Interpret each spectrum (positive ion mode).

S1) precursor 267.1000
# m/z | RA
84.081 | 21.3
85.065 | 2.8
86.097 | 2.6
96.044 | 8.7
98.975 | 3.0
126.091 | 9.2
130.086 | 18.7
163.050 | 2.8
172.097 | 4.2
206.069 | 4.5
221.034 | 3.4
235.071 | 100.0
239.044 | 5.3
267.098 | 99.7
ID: Ion formula probably C12H15N2O5+. It comes off at 0.6 min.
Peaks:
- 84.081 C5H10N+
- 96.044 C5H6NO+
- 126.091 C7H12NO+
- 130.086 C6H12NO2+
- 235.071 C11H11N2O4+
- 267.098 precursor

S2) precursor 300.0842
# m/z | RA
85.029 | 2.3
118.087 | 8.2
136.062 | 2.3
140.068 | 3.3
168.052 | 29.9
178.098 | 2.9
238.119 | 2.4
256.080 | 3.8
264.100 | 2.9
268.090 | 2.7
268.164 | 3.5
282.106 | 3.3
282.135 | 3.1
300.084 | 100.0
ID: Low-mass fragments fit 118.087 C5H12NO2+, 85.029 C4H5O2+. It comes off at 0.6 min.

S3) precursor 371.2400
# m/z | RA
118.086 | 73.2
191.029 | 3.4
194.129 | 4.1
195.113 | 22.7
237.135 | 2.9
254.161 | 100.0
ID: Low-mass fragments fit 118.086 C5H12NO2+. It comes off at 0.6 min.

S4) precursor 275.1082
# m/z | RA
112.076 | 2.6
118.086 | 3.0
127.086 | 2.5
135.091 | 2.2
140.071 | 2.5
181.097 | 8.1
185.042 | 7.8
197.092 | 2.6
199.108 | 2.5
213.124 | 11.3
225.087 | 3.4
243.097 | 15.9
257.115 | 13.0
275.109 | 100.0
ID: No confident match or formula. It comes off at 0.7 min.

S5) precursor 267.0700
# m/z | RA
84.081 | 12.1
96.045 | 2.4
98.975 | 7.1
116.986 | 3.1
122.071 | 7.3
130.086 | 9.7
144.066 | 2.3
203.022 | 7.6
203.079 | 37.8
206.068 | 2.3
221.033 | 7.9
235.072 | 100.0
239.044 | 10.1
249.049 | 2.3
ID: Unknown. It comes off at 0.7 min.

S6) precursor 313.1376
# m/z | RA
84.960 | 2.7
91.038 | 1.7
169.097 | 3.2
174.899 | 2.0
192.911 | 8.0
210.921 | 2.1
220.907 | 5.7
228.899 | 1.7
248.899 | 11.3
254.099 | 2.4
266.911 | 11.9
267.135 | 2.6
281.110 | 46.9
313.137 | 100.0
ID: Ion formula probably C12H22N2NaO6+. Another ion of the same compound would help confirm this. It comes off at 0.7 min.
Peaks:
- 169.097 C8H13N2O2+
- 254.099 C10H17NNaO5+
- 281.110 C11H18N2NaO5+
- 313.137 precursor

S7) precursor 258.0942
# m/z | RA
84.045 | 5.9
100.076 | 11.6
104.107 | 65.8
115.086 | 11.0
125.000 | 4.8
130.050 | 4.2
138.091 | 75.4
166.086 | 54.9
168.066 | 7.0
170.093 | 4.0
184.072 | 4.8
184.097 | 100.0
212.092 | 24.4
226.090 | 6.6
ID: Low-mass fragments fit 115.086 C5H11N2O+, 104.107 C5H14NO+, 100.076 C5H10NO+, 84.045 C4H6NO+. It comes off at 0.7 min.

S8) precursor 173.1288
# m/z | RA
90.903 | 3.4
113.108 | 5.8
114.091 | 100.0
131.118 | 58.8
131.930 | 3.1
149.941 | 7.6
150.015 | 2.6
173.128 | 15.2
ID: Likely N-(4-acetamidobutyl)acetamide, CC(=O)NCCCCNC(C)=O (C8H16N2O2, [M+H]+). Likely class: Carboxylic acids and derivatives. It comes off at 0.7 min.
Peaks:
- 113.108 C6H13N2+
- 114.091 C6H12NO+ from *CCCCNC(C)=O
- 131.118 C6H15N2O+
- 173.128 precursor
Candidates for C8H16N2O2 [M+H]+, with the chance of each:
- 76% N-(4-acetamidobutyl)acetamide, CC(=O)NCCCCNC(C)=O
- 24% none of these

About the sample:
Sample origin: Fusarium culmorum
Mass spectrometer: Q-Exactive
Preparation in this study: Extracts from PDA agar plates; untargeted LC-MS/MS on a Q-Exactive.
Run details: medium: PDA agar; treatment: monoculture
Dataset: Fusarium - Serratia Interaction
Repository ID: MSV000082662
